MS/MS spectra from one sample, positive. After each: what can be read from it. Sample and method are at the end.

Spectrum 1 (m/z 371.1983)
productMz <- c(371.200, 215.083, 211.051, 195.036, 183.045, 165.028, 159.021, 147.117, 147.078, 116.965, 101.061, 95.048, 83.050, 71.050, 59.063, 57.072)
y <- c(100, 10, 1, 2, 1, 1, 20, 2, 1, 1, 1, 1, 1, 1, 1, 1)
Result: Reads as metal adduct ion. Observed at 1.3 min.

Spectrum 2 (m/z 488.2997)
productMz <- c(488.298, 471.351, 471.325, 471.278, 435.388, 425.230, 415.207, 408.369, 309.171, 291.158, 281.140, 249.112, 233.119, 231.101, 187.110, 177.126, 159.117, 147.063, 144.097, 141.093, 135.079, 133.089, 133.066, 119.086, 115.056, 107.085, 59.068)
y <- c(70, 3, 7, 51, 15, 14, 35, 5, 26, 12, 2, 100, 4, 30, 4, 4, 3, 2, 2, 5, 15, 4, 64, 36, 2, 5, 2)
ann <- c("C28H42NO6+ (precursor)", NA, NA, "C28H39O6+ loss of NH3", NA, NA, NA, NA, "C17H25O5+ loss of C11H17NO", "C17H23O4+ loss of C11H19NO2", NA, "C14H17O4+", "C14H17O3+", "C14H15O3+", NA, NA, NA, NA, NA, NA, NA, NA, "C9H9O+", "C9H11+", NA, "C8H11+", NA)
Result: Best ion formula, uncertain: C28H42NO6+. Observed at 1.3 min.

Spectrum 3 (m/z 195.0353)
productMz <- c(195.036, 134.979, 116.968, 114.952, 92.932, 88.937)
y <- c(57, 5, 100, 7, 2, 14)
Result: Reads as inorganic or metal-containing ion. Observed at 1.5 min.

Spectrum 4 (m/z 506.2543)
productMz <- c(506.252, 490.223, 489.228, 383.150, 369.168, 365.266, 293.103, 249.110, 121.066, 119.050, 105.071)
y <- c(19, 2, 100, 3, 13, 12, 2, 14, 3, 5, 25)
ann <- c("C30H36NO6+ (precursor)", NA, "C30H33O6+ loss of NH3", NA, "C22H25O5+ loss of C8H11NO", NA, NA, NA, NA, "C8H7O+", "C8H9+")
Result: Best ion formula, uncertain: C30H36NO6+. Observed at 1.5 min.

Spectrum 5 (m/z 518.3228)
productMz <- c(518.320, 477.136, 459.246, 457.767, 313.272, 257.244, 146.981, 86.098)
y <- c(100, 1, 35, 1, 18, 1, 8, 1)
ann <- c("C24H50NNaO7P+ (precursor)", NA, "C21H41NaO7P+ loss of C3H9N", NA, "C19H37O3+", NA, NA, NA)
Result: A weak lead: LPC 16:0, C24H50NO7P, [M+Na]+. Observed at 1.5 min.

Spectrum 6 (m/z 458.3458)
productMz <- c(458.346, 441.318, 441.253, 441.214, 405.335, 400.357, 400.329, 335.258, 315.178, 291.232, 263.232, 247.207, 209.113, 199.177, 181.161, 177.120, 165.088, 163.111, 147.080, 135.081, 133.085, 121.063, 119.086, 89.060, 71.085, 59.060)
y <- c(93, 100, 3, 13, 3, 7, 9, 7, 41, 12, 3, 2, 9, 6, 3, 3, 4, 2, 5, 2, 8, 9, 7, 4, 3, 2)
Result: Best ion formula, uncertain: C25H48NO6+. This spectrum alone may not be enough to confirm it. Observed at 1.6 min.

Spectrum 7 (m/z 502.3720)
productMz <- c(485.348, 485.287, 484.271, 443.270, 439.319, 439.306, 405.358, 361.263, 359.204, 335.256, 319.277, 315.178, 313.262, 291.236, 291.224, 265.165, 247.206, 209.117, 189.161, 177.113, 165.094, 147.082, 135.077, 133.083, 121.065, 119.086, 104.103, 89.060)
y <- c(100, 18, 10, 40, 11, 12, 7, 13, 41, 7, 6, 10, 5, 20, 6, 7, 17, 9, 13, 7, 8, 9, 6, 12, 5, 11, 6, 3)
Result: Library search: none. No formula scored well. Mass differences fit NH3 to 485.348. Small ions: 121.065 C8H9O+, 119.086 C9H11+. Observed at 1.6 min.

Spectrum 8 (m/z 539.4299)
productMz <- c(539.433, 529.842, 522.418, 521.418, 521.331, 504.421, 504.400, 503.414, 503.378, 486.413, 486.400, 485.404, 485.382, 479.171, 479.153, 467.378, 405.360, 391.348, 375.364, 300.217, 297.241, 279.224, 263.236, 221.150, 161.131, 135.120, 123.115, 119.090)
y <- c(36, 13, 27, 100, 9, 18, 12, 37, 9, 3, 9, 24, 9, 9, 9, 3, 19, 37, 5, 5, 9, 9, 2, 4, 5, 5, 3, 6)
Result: Best ion formula, uncertain: C32H59O6+. Observed at 1.6 min.

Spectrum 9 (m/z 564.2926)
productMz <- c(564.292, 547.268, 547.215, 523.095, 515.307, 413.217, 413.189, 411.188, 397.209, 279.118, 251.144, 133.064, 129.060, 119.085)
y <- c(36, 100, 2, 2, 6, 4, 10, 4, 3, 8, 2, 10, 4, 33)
ann <- c("C33H42NO7+ (precursor)", "C33H39O7+ loss of NH3", NA, NA, NA, NA, NA, NA, NA, "C22H15+", NA, NA, NA, "C9H11+")
Result: Best ion formula, uncertain: C33H42NO7+. Observed at 1.6 min.

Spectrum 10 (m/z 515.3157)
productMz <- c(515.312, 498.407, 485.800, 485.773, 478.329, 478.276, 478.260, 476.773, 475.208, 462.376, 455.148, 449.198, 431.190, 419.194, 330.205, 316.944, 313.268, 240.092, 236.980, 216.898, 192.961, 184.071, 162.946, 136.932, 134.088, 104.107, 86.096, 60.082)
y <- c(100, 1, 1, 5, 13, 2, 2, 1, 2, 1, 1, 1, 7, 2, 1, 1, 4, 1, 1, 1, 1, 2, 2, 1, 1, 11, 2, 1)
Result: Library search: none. No formula scored well. Small ions: 104.107 C5H14NO+, 86.096 C5H12N+. Observed at 1.7 min.

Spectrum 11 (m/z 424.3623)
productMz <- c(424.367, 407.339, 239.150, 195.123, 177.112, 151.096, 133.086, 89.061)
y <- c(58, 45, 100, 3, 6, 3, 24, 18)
ann <- c("C22H50NO6+ (precursor)", "C22H47O6+ loss of NH3", "C10H23O6+ loss of C12H27N", NA, NA, NA, NA, NA)
Result: Likely Laureth-5, CCCCCCCCCCCCOCCOCCOCCOCCOCCO or a close isomer (C22H46O6, [M+NH4]+). Class: Organooxygen compounds. Observed at 1.8 min.
Possible structures for C22H46O6 [M+NH4]+ (probability): 0.78 Laureth-5, CCCCCCCCCCCCOCCOCCOCCOCCOCCO | 0.04 CCCCCCCCCCC(C)OCCOCCOCCOCCOCCO | 0.18 other

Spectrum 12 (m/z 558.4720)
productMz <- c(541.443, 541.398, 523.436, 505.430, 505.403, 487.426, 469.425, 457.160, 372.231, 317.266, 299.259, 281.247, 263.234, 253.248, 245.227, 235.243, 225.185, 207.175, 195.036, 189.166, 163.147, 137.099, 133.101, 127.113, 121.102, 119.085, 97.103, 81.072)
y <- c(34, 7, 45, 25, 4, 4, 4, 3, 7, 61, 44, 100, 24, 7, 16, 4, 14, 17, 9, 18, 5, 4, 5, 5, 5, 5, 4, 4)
ann <- c("C32H61O6+ loss of NH3", NA, "C32H59O5+ loss of H2O + NH3", NA, NA, NA, "C29H57O4+ loss of C3H7NO2", NA, NA, NA, "C18H35O3+", "C18H33O2+", NA, NA, "C18H29+", NA, "C14H25O2+", "C14H23O+", NA, NA, "C12H19+", NA, "C10H13+", NA, "C9H13+", "C9H11+", NA, NA)
Result: Best ion formula, uncertain: C32H64NO6+. Observed at 1.8 min.

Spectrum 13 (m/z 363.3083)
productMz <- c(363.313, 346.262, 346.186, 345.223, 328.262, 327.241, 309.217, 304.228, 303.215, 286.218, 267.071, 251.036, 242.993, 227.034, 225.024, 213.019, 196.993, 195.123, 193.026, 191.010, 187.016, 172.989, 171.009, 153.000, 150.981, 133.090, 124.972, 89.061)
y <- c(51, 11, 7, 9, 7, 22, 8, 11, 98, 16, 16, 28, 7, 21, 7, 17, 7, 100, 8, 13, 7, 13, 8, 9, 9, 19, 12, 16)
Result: The ion is C20H43O5+. This scan alone may not settle the call. Observed at 1.9 min.

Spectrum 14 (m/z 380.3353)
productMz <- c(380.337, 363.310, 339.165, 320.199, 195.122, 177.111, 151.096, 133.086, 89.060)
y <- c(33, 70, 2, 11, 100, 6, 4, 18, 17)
ann <- c("C20H46NO5+ (precursor)", "C20H43O5+ loss of NH3", NA, NA, "C8H19O5+ loss of C12H27N", NA, "C6H15O4+", NA, NA)
Result: Likely 3,6,9,12-Tetraoxatetracosan-1-ol, CCCCCCCCCCCCOCCOCCOCCOCCO or a close isomer (C20H42O5, [M+NH4]+). Class: Organooxygen compounds. Observed at 1.9 min.
Possible structures for C20H42O5 [M+NH4]+ (probability): 0.79 3,6,9,12-Tetraoxatetracosan-1-ol, CCCCCCCCCCCCOCCOCCOCCOCCO | 0.04 2-[2-[2-[2-(3-methylundecoxy)ethoxy]ethoxy]ethoxy]ethanol, CCCCCCCCC(C)CCOCCOCCOCCOCCO | 0.17 other

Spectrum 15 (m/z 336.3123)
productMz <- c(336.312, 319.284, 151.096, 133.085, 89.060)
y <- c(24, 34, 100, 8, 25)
ann <- c("C18H42NO4+ (precursor)", "C18H39O4+ loss of NH3", "C6H15O4+ loss of C12H27N", NA, NA)
Result: [M+NH4]+ of C18H38O4; a weak lead is Triethylene Glycol Monododecyl Ether, CCCCCCCCCCCCOCCOCCOCCO or something close to it. This scan alone may not settle the call. Observed at 1.9 min.
Possible structures for C18H38O4 [M+NH4]+ (probability): 0.45 Triethylene Glycol Monododecyl Ether, CCCCCCCCCCCCOCCOCCOCCO | 0.04 2-[2-[2-(10-methylundecoxy)ethoxy]ethoxy]ethanol, CC(C)CCCCCCCCCOCCOCCOCCO | 0.03 2-[2-[2-(3-methylundecoxy)ethoxy]ethoxy]ethanol, CCCCCCCCC(C)CCOCCOCCOCCO | 0.03 2-[2-[2-(9-methylundecoxy)ethoxy]ethoxy]ethanol, CCC(C)CCCCCCCCOCCOCCOCCO | 0.45 other

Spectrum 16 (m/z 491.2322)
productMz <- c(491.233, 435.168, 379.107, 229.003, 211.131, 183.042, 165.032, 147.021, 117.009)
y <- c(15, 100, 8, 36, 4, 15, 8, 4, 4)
ann <- c("C23H41O7P2+ (precursor)", "C19H33O7P2+ loss of C4H8", "C15H25O7P2+ loss of C8H16", "C5H11O6P2+", NA, NA, "C5H10O4P+", "C5H8O3P+", NA)
Result: Best ion formula, uncertain: C23H41O7P2+. Class: Benzene and substituted derivatives. Observed at 1.9 min.

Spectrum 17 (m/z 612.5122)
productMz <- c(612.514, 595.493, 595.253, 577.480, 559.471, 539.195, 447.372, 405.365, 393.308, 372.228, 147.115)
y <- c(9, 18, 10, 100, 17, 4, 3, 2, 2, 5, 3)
ann <- c("C36H70NO6+ (precursor)", "C36H67O6+ loss of NH3", NA, "C36H65O5+ loss of H2O + NH3", "C36H63O4+ loss of 2 H2O + NH3", NA, NA, NA, NA, NA, NA)
Result: Ion C36H70NO6+, likely [M+NH4]+ of C36H66O6; structure open. Observed at 2.0 min.

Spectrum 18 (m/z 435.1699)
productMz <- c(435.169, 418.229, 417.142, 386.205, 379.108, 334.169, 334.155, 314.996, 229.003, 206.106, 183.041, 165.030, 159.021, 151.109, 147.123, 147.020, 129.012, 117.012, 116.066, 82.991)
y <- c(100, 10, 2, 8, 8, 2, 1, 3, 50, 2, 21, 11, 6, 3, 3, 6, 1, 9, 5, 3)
ann <- c("C19H33O7P2+ (precursor)", NA, NA, NA, "C15H25O7P2+ loss of C4H8", NA, NA, NA, "C5H11O6P2+", NA, NA, NA, "C6H8O3P+", NA, NA, "C5H8O3P+", NA, NA, NA, NA)
Result: Ion C19H33O7P2+, likely [M+H]+ of C19H32O7P2; structure open. This scan alone may not settle the call. Observed at 2.0 min.
Possible structures for C19H32O7P2 [M+H]+ (probability): 0.13 CC(C)(C)c1ccc(OP2OCC(CO)(COP(O)O)CO2)c(C(C)(C)C)c1 (in silico) | 0.87 other

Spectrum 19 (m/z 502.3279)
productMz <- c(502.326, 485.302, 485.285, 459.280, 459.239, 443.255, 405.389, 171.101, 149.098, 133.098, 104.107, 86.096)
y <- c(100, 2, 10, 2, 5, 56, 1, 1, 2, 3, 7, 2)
ann <- c("C24H50NNaO6P+ (precursor)", NA, NA, NA, NA, "C21H41NaO6P+ loss of C3H9N", NA, NA, NA, NA, "C5H14NO+", NA)
Result: A weak lead: LPC O-16:1, C24H50NO6P, [M+Na]+. This scan alone may not settle the call. Observed at 2.0 min.

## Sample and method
Sample origin: Homo sapiens
Time: baseline
Material: serum
Clinical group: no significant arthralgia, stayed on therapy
Treatment: before aromatase inhibitor therapy
Method: positive mode
Title: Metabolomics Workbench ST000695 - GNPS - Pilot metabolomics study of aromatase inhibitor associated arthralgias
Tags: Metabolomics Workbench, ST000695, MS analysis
